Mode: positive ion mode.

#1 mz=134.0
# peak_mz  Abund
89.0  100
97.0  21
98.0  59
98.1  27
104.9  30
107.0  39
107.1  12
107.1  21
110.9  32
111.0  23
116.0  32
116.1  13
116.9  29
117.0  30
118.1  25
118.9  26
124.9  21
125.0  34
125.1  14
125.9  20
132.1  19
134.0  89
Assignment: Reads as inorganic or metal-containing ion. (p = 0.65). It comes off at 506 s.

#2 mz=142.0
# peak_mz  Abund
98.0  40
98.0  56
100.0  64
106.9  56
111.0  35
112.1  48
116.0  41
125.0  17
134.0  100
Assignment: Reads as inorganic or metal-containing ion. (p = 0.65). It comes off at 513 s.

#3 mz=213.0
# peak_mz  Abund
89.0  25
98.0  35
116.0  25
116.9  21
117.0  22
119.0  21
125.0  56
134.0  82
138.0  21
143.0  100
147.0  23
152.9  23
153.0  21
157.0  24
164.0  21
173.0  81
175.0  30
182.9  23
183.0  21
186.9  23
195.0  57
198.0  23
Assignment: Reads as inorganic or metal-containing ion. (p = 0.65). It comes off at 523 s.

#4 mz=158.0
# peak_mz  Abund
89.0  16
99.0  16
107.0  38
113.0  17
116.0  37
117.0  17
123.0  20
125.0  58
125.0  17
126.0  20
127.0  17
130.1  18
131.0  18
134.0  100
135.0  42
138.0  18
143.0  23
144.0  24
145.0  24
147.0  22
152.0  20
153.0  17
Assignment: Reads as inorganic or metal-containing ion. (p = 0.65). It comes off at 581 s.

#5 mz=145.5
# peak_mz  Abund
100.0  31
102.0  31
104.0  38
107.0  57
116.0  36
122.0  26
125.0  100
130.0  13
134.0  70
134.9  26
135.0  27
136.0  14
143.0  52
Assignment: Reads as inorganic or metal-containing ion. (p = 0.80). It comes off at 605 s.

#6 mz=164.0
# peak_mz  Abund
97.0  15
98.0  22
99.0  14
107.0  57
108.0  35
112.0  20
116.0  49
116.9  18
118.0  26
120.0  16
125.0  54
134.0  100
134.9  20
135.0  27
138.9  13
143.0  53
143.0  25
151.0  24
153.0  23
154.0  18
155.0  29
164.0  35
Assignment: Reads as inorganic or metal-containing ion. (p = 0.80). It comes off at 616 s.

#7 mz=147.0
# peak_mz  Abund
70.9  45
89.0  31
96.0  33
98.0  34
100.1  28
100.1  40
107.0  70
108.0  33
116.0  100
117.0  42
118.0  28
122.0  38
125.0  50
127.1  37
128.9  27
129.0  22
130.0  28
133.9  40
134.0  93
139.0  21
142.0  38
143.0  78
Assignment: Reads as inorganic or metal-containing ion. (p = 0.65). It comes off at 621 s.

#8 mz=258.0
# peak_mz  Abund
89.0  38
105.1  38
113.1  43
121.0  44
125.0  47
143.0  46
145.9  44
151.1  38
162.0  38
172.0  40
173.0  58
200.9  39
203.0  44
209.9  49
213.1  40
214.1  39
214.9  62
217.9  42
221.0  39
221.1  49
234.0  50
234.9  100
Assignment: Reads as inorganic or metal-containing ion. (p = 0.65). It comes off at 645 s.

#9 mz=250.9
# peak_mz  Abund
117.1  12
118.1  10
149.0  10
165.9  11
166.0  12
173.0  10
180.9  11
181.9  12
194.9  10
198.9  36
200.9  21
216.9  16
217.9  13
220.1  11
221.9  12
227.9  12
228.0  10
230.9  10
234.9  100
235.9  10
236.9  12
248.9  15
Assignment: Reads as inorganic or metal-containing ion. (p = 0.65). It comes off at 683 s.

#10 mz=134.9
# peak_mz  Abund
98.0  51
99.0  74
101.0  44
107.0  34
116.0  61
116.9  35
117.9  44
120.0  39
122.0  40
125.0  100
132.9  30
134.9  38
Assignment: Reads as inorganic or metal-containing ion. (p = 0.65). It comes off at 701 s.

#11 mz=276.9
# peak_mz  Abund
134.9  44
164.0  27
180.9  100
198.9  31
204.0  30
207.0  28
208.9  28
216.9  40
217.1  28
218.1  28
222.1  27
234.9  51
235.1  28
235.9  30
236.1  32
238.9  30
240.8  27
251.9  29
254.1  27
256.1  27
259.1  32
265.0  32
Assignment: Reads as inorganic or metal-containing ion. (p = 0.65). It comes off at 710 s.

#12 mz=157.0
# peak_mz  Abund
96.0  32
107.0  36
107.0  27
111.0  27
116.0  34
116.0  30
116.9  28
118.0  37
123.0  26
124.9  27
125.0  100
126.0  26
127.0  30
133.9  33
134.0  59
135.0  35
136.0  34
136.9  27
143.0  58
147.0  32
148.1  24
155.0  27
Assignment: Reads as inorganic or metal-containing ion. (p = 0.65). It comes off at 733 s.

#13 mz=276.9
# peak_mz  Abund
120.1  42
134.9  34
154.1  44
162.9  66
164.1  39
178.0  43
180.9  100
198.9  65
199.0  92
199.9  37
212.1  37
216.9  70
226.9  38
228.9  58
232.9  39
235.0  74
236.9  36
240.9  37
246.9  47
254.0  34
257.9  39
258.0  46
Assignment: Reads as inorganic or metal-containing ion. (p = 0.65). It comes off at 750 s.

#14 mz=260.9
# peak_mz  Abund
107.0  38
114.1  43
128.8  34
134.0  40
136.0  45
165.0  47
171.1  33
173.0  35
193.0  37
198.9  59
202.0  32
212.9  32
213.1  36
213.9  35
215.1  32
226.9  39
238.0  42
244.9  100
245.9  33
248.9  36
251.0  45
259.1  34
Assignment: Reads as inorganic or metal-containing ion. (p = 0.65). It comes off at 753 s.

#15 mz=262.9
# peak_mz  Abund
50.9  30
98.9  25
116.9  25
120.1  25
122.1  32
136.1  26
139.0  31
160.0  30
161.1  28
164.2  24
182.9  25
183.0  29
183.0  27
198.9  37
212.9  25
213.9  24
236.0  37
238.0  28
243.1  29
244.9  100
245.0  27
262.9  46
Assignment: Reads as inorganic or metal-containing ion. (p = 0.65). It comes off at 759 s.

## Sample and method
Species: Mus musculus
Acquired on: maXis
Material: feces
Dataset: Autism MIA mouse model 20140808
Tags: proteomics
